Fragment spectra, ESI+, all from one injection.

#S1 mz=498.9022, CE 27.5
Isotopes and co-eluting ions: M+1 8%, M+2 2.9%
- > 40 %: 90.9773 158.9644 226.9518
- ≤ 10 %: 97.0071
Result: Likely salt cluster ion: C7H3O10F6Na6+. Eluted at 12.4 min.

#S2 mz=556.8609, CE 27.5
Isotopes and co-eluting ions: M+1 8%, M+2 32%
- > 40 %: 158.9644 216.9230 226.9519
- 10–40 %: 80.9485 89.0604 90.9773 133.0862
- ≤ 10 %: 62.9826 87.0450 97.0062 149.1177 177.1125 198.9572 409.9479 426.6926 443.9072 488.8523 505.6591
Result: Likely inorganic or metal-containing ion. Eluted at 12.4 min.

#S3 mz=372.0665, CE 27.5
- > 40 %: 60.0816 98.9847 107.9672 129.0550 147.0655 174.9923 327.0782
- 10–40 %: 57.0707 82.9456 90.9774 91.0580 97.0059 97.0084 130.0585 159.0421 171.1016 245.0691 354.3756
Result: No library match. Tentative formulas, best first: C15H19NO6PS+ (score 0.13, explains 53%). Fragments with one fitting formula: 171.1016 C9H15O3+, 147.0655 C6H11O4+, 129.0550 C6H9O3+. The spectrum may be mixed. Eluted at 12.4 min.

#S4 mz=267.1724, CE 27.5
- > 40 %: 98.9847 [H4O4P+]
- 10–40 %: 159.0420 249.1854
- ≤ 10 %: 57.0708 62.9826 81.0706 95.0862 [C7H11+] 97.0084 109.1018 133.1017 155.0471 [C4H12O4P+] 163.1483 [C12H19+] 189.1645 203.1799 209.0787 213.1644 221.1908 231.1751
Result: Likely Tributyl phosphate, CCCCOP(=O)(OCCCC)OCCCC or a close isomer (C12H27O4P, [M+H]+). Class: Organic phosphoric acids and derivatives. The spectrum may be mixed. Eluted at 12.4 min.
Chance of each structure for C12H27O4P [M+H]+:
- 0.38 Tributyl phosphate, CCCCOP(=O)(OCCCC)OCCCC
- 0.04 Triisobutyl phosphate, CC(C)COP(=O)(OCC(C)C)OCC(C)C
- 0.58 something else

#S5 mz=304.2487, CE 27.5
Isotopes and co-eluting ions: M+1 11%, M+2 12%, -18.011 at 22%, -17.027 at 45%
- > 40 %: 111.1173 [C8H15+]
- 10–40 %: 69.0707 [C5H9+]
- ≤ 10 %: 71.0499 [C4H7O+ (piece *C(=O)C(C)C)] 82.9456 90.9772 97.0059 97.0087 97.0653 [C6H9O+] 99.0447 113.0600 [C6H9O2+] 199.1697 [C12H23O2+] 203.1282 [C10H19O4+] 212.2377
Result: Likely 2,2,4-Trimethyl-1,3-pentadienol diisobutyrate, CC(C)C(=O)OCC(C)(C)C(OC(=O)C(C)C)C(C)C (C16H30O4, [M+NH4]+). Class: Carboxylic acids and derivatives. Eluted at 12.4 min.
Chance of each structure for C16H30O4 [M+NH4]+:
- 0.86 2,2,4-Trimethyl-1,3-pentadienol diisobutyrate, CC(C)C(=O)OCC(C)(C)C(OC(=O)C(C)C)C(C)C
- 0.04 (3-butanoyloxy-2,2,4-trimethylpentyl) butanoate, CCCC(=O)OCC(C)(C)C(OC(=O)CCC)C(C)C
- 0.10 something else

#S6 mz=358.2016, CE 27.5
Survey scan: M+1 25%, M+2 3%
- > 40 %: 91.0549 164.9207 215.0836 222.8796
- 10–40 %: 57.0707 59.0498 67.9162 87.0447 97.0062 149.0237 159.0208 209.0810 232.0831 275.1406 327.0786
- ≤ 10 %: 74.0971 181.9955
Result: Ion formula probably C21H28NO4+. A better scan would help confirm this. Some main peaks are unassigned, so the spectrum may be mixed. Eluted at 12.4 min.

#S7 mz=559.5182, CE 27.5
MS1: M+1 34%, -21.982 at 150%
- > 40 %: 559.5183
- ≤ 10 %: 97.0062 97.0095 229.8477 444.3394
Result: Composition C34H68N2NaO2+; not identified further. Another ion of the same compound would help confirm this. Eluted at 12.5 min.

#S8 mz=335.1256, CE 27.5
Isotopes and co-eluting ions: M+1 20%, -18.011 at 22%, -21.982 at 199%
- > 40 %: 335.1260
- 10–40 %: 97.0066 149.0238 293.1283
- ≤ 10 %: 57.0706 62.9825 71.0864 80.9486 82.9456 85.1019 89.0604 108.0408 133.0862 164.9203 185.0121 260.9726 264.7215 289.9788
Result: Composition C19H20NaO4+; not identified further. Another ion of the same compound would help confirm this. Eluted at 12.5 min.

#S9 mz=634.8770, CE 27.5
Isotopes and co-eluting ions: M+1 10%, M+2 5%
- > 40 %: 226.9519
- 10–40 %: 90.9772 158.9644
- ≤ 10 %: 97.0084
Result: Likely inorganic or metal-containing ion. Eluted at 12.5 min.

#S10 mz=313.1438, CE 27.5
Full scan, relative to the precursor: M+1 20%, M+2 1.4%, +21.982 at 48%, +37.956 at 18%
- > 40 %: 91.0549 [C7H7+]
- 10–40 %: 149.0237 [C8H5O3+]
- ≤ 10 %: 59.0500 159.0209 191.0706 209.0813 [C11H13O4+] 215.0835 275.1411
Result: Likely Benzyl butyl phthalate, CCCCOC(=O)c1ccccc1C(=O)OCc1ccccc1 or a close isomer (C19H20O4, [M+H]+). Class: Benzene and substituted derivatives. Eluted at 12.6 min.
Chance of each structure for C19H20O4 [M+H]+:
- 0.83 Benzyl butyl phthalate, CCCCOC(=O)c1ccccc1C(=O)OCc1ccccc1
- 0.17 something else

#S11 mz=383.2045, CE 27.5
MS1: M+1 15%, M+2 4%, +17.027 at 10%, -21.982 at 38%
- > 40 %: 383.2046 [C18H32NaO7+ (precursor)]
- 10–40 %: 327.1414 [C14H24NaO7+]
- ≤ 10 %: 80.9485 97.0076 104.9707 115.9335 121.0628 [C6H10NaO+] 123.0421 [C5H8NaO2+] 128.9539 148.9301 181.0837 [C8H14NaO3+] 193.1067 [C8H17O5+] 267.1212 [C12H20NaO5+] 281.1371 [C13H22NaO5+] 287.9599 315.1881 329.1371 349.3544
Result: Tentatively Tributyl citrate, CCCCOC(=O)CC(O)(CC(=O)OCCCC)C(=O)OCCCC (C18H32O7, [M+Na]+). A better scan would help confirm this. Eluted at 12.6 min.
Chance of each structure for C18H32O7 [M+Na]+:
- 0.63 Tributyl citrate, CCCCOC(=O)CC(O)(CC(=O)OCCCC)C(=O)OCCCC
- 0.14 tris(2-methylpropyl) 2-hydroxypropane-1,2,3-tricarboxylate, CC(C)COC(=O)CC(O)(CC(=O)OCC(C)C)C(=O)OCC(C)C
- 0.03 CCCCOC(=O)CC(CCCC)(OCC(=O)O)C(=O)OCCCC
- 0.20 something else

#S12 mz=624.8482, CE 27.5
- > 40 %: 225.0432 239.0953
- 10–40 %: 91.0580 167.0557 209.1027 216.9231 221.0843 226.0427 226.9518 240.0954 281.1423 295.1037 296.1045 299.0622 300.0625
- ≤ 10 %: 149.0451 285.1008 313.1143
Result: Likely inorganic or metal-containing ion. A better scan would help confirm this. The spectrum may be mixed. Eluted at 12.6 min.

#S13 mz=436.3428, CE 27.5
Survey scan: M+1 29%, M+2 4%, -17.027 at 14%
- > 40 %: 149.0237 [C8H5O3+] 232.9082
- 10–40 %: 57.0708 [C4H9+] 71.0863 [C5H11+] 164.9208 167.0343 [C8H7O4+] 209.0809 [C11H13O4+] 300.8959
- ≤ 10 %: 74.0973 96.9224 97.0064 191.0707 [C11H11O3+]
Result: Tentatively Diisononyl phthalate, CC(C)CCCCCCOC(=O)c1ccccc1C(=O)OCCCCCCC(C)C or a related isomer (C26H42O4, [M+NH4]+). Class: Benzene and substituted derivatives. Eluted at 12.6 min.
Chance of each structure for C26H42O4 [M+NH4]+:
- 0.27 Diisononyl phthalate, CC(C)CCCCCCOC(=O)c1ccccc1C(=O)OCCCCCCC(C)C
- 0.03 3-O-pentadecyl 1-O-propyl benzene-1,3-dicarboxylate, CCCCCCCCCCCCCCCOC(=O)c1cccc(C(=O)OCCC)c1
- 0.03 Dinonyl phthalate, CCCCCCCCCOC(=O)c1ccccc1C(=O)OCCCCCCCCC
- 0.03 Octyl decyl phthalate, CCCCCCCCCCOC(=O)c1ccccc1C(=O)OCCCCCCCC
- 0.64 something else

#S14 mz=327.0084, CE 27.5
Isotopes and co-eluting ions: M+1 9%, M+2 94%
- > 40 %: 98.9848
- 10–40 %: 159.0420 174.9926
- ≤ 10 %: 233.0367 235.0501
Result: Ion formula probably C9H19Cl3O4P+. Eluted at 12.6 min.

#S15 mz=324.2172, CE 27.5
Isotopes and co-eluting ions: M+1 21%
- > 40 %: 66.0438 149.0237 [C8H5O3+]
- 10–40 %: 57.0707 [C4H9+] 59.0500 [C3H7O+] 89.0604 97.0062 97.0092 101.0967 [C6H13O+] 117.0915 [C6H13O2+] 145.1227 [C8H17O2+] 191.0710 209.0811 [C11H13O4+]
- ≤ 10 %: 66.0037 101.0603 [C5H9O2+] 115.0758 [C6H11O2+] 120.0039 133.0859 217.1964 [C16H25+]
Result: C18H30NO4+; most likely C18H26O4 as [M+NH4]+. No structure assigned. Class: Benzene and substituted derivatives. A better scan would help confirm this. Eluted at 12.6 min.

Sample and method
Organism or sample type: Homo sapiens
Instrument: Thermo Q Exactive Orbitrap
Strain: TERT-hWA
Time: day 0
Treatment: adipogenic differentiation cocktail
Method: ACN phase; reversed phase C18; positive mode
Extract: ACN phase
Material: Adipocyte spheroids
Dataset: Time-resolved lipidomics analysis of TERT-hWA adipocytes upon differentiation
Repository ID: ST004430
